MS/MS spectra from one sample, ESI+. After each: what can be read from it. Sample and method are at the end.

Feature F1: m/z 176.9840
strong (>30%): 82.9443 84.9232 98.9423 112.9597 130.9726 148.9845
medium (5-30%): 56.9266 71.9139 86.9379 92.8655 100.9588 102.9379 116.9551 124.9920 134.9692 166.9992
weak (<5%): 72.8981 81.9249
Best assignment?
Reads as inorganic or metal-containing ion. Retention time: 9.5 min.

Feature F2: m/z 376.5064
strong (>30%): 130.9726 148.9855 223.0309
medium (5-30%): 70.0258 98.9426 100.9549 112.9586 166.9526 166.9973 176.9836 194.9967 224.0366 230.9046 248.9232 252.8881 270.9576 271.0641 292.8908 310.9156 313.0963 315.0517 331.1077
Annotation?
Reads as inorganic or metal-containing ion. A better scan would help confirm this. Retention time: 9.5 min.

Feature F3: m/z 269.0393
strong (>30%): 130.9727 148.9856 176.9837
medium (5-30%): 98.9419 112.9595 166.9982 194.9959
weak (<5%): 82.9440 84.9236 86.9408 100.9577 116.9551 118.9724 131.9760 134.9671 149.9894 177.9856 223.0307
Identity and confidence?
Reads as inorganic or metal-containing ion. Retention time: 9.5 min.

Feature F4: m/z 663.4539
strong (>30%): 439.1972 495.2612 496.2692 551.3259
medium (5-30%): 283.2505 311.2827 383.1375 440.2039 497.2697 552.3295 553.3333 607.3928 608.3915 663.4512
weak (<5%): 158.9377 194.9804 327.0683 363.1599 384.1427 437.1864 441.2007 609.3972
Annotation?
Ion formula C42H64O4P+; adduct and structure open. A better scan would help confirm this. Retention time: 8.3 min.

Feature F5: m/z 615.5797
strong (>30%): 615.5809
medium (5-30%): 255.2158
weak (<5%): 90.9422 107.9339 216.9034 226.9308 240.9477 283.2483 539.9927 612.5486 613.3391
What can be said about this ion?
Reads as inorganic or metal-containing ion. A better scan would help confirm this. Retention time: 9.1 min.

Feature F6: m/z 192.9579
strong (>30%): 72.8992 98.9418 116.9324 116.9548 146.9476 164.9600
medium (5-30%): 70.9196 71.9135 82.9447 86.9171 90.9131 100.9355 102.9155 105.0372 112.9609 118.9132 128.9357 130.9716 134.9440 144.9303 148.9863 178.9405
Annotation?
Reads as inorganic or metal-containing ion. Retention time: 9.5 min.

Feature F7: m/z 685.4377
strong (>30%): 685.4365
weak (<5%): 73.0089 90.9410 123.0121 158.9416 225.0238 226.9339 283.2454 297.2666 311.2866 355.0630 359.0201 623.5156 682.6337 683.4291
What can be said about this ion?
Ion formula C42H63NaO4P+; adduct and structure open. This ion alone may not settle the call. Retention time: 8.9 min.

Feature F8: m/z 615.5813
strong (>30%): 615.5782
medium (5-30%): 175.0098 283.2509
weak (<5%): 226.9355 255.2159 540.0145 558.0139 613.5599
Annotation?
Ion formula probably C38H76N2NaO2+. A better scan would help confirm this. Retention time: 9.0 min.

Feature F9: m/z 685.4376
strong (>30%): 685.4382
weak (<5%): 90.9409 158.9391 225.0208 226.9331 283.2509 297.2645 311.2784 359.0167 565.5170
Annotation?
Ion formula C42H63NaO4P+; adduct and structure open. This ion alone may not settle the call. Retention time: 8.9 min.

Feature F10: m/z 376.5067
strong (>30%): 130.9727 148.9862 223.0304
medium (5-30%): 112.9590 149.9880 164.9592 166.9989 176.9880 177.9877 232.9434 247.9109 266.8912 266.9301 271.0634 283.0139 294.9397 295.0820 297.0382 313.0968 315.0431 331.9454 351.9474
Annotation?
Reads as inorganic or metal-containing ion. A better scan would help confirm this. Retention time: 9.5 min.

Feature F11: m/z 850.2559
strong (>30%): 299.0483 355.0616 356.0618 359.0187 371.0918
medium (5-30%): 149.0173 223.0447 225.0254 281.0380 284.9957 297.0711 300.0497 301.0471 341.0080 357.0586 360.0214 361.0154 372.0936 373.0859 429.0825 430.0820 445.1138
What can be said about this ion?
Ion formula probably C42H44NO18+. This ion alone may not settle the call. Retention time: 7.6 min.
Fragment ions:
  m/z 445.1138 C22H21O10+
  m/z 430.0820 C13H20NO15+
  m/z 429.0825 C21H17O10+
  m/z 371.0918 C23H15O5+
  m/z 356.0618 C14H14NO10+
  m/z 284.9957 C6H7NO12+•
  m/z 223.0447 C7H11O8+

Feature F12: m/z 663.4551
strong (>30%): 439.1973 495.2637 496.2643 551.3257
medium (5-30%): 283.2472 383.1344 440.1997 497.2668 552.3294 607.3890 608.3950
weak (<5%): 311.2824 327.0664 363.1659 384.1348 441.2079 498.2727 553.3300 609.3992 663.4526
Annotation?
Ion formula C42H64O4P+; adduct and structure open. A better scan would help confirm this. Retention time: 8.3 min.

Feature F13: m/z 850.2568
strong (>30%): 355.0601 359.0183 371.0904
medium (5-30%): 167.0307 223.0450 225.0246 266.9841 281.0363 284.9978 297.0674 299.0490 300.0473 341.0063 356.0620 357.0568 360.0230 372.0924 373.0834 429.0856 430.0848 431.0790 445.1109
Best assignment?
Ion formula probably C42H44NO18+. This ion alone may not settle the call. Retention time: 7.7 min.
Fragment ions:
  m/z 429.0856 C24H15NO7+•
  m/z 371.0904 C23H15O5+
  m/z 300.0473 C12H12O9+•
  m/z 225.0246 C6H9O9+
  m/z 223.0450 C7H11O8+

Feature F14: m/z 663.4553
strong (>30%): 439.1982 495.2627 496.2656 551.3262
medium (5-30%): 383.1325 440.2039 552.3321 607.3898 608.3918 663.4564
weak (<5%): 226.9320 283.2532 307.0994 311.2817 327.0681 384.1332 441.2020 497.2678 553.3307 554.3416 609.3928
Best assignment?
Ion formula C42H64O4P+; adduct and structure open. A better scan would help confirm this. Retention time: 8.3 min.

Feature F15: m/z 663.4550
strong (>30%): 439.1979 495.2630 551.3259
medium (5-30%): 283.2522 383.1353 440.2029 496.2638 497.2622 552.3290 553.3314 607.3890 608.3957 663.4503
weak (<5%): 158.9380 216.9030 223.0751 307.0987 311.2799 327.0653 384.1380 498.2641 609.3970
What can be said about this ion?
Ion formula C42H64O4P+; adduct and structure open. A better scan would help confirm this. Retention time: 8.3 min.

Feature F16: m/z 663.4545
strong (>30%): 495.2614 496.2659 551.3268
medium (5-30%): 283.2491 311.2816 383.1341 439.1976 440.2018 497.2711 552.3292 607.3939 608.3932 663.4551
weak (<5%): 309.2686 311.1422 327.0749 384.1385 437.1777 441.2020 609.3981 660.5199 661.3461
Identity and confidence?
Ion formula C42H64O4P+; adduct and structure open. A better scan would help confirm this. Retention time: 7.4 min.

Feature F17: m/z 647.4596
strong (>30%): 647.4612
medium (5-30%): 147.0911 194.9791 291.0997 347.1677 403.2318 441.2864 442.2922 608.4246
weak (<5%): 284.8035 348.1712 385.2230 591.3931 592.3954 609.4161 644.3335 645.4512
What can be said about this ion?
Ion formula C42H64O3P+; adduct and structure open. A better scan would help confirm this. Retention time: 7.8 min.

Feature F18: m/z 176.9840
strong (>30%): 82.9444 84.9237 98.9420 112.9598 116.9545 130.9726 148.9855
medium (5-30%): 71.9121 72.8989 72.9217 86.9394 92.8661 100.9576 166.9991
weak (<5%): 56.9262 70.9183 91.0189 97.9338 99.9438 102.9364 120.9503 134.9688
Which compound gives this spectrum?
Reads as inorganic or metal-containing ion. Retention time: 9.5 min.

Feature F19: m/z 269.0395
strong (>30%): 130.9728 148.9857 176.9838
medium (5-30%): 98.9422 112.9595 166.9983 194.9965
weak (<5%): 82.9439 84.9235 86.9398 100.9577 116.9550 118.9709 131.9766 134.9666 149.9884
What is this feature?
Reads as inorganic or metal-containing ion. Retention time: 9.5 min.

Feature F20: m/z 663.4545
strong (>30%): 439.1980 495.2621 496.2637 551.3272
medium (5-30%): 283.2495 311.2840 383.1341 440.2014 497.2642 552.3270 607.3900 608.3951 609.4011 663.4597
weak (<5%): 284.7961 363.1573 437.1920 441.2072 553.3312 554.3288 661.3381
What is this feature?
Ion formula C42H64O4P+; adduct and structure open. A better scan would help confirm this. Retention time: 7.4 min.

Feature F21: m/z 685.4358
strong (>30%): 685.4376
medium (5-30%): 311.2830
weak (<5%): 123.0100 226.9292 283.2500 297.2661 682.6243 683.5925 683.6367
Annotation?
Ion formula probably C42H63NaO4P+. This ion alone may not settle the call. Retention time: 8.9 min.

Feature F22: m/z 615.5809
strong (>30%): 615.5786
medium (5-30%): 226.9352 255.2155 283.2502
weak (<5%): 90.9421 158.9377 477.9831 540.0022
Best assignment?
Reads as inorganic or metal-containing ion. A better scan would help confirm this. Retention time: 9.0 min.

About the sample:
Sample origin: Staphylococcus sp.
Acquired on: impact HD
Setting: human skin isolate
Extract: SPE HLB, 100% MeOH elution
Material: culture extract of skin isolate
Medium: TSB
Dataset: Human Skin Microbiome Isolates
